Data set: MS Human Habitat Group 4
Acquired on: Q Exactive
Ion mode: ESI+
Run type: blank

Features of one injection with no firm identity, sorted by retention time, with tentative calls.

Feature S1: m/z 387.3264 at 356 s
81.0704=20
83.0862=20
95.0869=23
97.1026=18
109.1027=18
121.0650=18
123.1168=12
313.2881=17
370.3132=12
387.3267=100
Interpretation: Best ion formula, uncertain: C26H43O2+.

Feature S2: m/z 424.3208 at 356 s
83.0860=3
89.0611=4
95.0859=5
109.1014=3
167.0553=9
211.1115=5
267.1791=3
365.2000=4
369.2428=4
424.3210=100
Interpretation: Small ions: 109.1014 C8H13+, 95.0859 C7H11+, 83.0860 C6H11+.

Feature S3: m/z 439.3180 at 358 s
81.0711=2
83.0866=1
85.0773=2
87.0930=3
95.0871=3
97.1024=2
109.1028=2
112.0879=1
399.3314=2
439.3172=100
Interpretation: Best ion formula, uncertain: C27H44NaO3+. This ion alone may not settle the call.
